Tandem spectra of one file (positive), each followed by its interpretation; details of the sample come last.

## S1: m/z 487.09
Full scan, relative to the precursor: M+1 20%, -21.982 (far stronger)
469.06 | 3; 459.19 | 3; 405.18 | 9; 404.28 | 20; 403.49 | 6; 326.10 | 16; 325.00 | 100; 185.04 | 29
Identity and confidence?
Tentative composition C21H20NaO12+. Another ion of the same compound would help confirm this. It comes off at 2265 s. Energy setting: 35.

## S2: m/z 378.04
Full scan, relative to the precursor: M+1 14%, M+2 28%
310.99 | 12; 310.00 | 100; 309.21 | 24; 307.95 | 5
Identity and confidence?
Tentative composition C15H17Cl3N3O2+. The selected precursor is its M+2 isotope peak. It comes off at 2188 s. Energy setting: 35.

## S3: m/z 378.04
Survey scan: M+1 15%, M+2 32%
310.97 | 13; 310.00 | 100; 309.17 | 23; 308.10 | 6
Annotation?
Tentative composition C15H17Cl3N3O2+. The selected precursor is its M+2 isotope peak. It comes off at 2160 s. Energy setting: 35.

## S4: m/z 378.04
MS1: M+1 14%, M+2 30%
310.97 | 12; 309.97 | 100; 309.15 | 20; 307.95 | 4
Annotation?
[M+H]+ of C15H16Cl3N3O2, probably Prochloraz, CCCN(CCOc1c(Cl)cc(Cl)cc1Cl)C(=O)n1ccnc1. The selected precursor is its M+2 isotope peak. Confidence 0.81. It comes off at 2195 s. Energy setting: 35.

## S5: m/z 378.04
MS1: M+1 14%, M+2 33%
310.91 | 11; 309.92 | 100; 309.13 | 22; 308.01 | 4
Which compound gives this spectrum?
Tentative composition C15H17Cl3N3O2+. The selected precursor is its M+2 isotope peak. It comes off at 2171 s. Energy setting: 35.

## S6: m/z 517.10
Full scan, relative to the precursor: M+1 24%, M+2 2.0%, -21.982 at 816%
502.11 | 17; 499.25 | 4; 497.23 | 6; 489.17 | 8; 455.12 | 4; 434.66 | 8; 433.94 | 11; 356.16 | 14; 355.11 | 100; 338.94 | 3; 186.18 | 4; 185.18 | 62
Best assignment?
Ion formula C22H22NaO13+; adduct and structure open. Another ion of the same compound would help confirm this. It comes off at 2187 s. Energy setting: 35.

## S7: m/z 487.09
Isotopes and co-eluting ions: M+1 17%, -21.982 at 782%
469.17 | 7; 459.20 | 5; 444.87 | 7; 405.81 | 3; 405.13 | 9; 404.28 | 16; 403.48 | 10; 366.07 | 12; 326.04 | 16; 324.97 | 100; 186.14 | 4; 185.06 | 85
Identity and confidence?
Tentative composition C21H20NaO12+. Another ion of the same compound would help confirm this. It comes off at 2238 s. Energy setting: 35.

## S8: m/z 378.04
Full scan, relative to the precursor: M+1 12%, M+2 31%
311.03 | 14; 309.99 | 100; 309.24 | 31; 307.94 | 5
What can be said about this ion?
Tentative composition C15H17Cl3N3O2+. The selected precursor is its M+2 isotope peak. It comes off at 2239 s. Energy setting: 35.

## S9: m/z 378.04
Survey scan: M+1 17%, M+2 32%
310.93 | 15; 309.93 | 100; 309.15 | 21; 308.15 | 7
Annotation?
Tentative composition C15H17Cl3N3O2+. The selected precursor is its M+2 isotope peak. It comes off at 2182 s. Energy setting: 35.

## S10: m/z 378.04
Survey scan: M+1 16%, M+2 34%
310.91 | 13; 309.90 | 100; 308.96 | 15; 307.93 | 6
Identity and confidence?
Tentative composition C15H17Cl3N3O2+. The selected precursor is its M+2 isotope peak. It comes off at 2234 s. Energy setting: 35.

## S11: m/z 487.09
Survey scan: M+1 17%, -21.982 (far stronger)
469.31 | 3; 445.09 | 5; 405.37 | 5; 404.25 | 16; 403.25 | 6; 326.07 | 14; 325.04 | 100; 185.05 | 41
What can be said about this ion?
Tentative composition C21H20NaO12+. Another ion of the same compound would help confirm this. It comes off at 2254 s. Energy setting: 35.

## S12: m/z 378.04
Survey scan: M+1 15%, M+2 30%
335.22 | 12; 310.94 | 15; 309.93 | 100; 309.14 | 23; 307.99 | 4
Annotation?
Tentative composition C15H17Cl3N3O2+. The selected precursor is its M+2 isotope peak. It comes off at 2143 s. Energy setting: 35.

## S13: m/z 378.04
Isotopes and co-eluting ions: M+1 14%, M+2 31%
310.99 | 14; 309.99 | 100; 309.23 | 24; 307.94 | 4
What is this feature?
Tentative composition C15H17Cl3N3O2+. The selected precursor is its M+2 isotope peak. It comes off at 2154 s. Energy setting: 35.

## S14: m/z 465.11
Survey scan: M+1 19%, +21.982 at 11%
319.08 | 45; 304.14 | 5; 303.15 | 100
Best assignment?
Tentative composition C21H21O12+. This scan alone may not settle the call. It comes off at 2235 s. Energy setting: 35.

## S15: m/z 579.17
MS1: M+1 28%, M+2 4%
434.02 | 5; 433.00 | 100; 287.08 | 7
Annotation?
Ion formula C27H31O14+; adduct and structure open. This scan alone may not settle the call. It comes off at 2215 s. Energy setting: 35.

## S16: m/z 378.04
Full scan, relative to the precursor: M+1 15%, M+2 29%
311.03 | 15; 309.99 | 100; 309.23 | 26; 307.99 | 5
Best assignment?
Tentative composition C15H17Cl3N3O2+. The selected precursor is its M+2 isotope peak. It comes off at 2245 s. Energy setting: 35.

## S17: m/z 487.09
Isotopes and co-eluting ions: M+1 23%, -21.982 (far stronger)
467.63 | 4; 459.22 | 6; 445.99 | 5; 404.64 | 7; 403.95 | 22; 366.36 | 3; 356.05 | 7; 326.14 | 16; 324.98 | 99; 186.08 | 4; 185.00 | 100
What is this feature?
Tentative composition C21H20NaO12+. Another ion of the same compound would help confirm this. Confidence 0.69. It comes off at 2249 s. Energy setting: 35.

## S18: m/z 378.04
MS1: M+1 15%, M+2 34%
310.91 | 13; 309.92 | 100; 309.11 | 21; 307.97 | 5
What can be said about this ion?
Tentative composition C15H17Cl3N3O2+. The selected precursor is its M+2 isotope peak. It comes off at 2284 s. Energy setting: 35.

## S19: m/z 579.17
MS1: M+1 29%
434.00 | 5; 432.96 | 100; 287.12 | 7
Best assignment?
Ion formula C27H31O14+; adduct and structure open. This scan alone may not settle the call. It comes off at 2204 s. Energy setting: 35.

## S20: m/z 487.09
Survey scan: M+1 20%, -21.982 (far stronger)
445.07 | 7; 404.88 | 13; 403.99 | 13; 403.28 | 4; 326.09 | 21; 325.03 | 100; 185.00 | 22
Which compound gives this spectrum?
Tentative composition C21H20NaO12+. Another ion of the same compound would help confirm this. Confidence 0.83. It comes off at 2260 s. Energy setting: 35.

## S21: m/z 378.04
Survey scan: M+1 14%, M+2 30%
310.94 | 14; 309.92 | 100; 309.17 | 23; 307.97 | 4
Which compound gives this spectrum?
Tentative composition C15H17Cl3N3O2+. The selected precursor is its M+2 isotope peak. It comes off at 2228 s. Energy setting: 35.

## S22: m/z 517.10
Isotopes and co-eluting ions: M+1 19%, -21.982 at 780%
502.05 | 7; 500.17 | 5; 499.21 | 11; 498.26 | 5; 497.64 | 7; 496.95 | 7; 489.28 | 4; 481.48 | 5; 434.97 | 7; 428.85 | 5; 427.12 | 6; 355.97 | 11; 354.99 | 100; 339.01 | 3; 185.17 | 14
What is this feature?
C22H22NaO13+; most likely C22H22O13 as [M+Na]+. No structure assigned. Likely class: Flavonoids. Another ion of the same compound would help confirm this. Confidence 0.89. It comes off at 2218 s. Energy setting: 35.

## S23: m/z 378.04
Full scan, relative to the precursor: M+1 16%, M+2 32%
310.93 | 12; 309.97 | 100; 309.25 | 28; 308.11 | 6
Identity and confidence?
Tentatively Prochloraz, CCCN(CCOc1c(Cl)cc(Cl)cc1Cl)C(=O)n1ccnc1 (C15H16Cl3N3O2, [M+H]+). The selected precursor is its M+2 isotope peak. Confidence 0.53. It comes off at 2148 s. Energy setting: 35.

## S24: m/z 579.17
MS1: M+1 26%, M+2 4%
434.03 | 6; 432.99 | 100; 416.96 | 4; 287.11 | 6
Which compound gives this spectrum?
Ion formula C27H31O14+; adduct and structure open. This scan alone may not settle the call. It comes off at 2221 s. Energy setting: 35.

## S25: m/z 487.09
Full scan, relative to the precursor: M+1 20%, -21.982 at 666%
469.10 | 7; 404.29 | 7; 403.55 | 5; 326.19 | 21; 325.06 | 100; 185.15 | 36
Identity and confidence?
Tentative composition C21H20NaO12+. Another ion of the same compound would help confirm this. Confidence 0.81. It comes off at 2276 s. Energy setting: 35.

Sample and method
Organism listed for the study: Lotus japonicus
MS platform: LTQ-FT (Thermo Fisher Scientific)
Run details: organism: Lotus japonicus; tissue: flower; ecotype: B-129
Title: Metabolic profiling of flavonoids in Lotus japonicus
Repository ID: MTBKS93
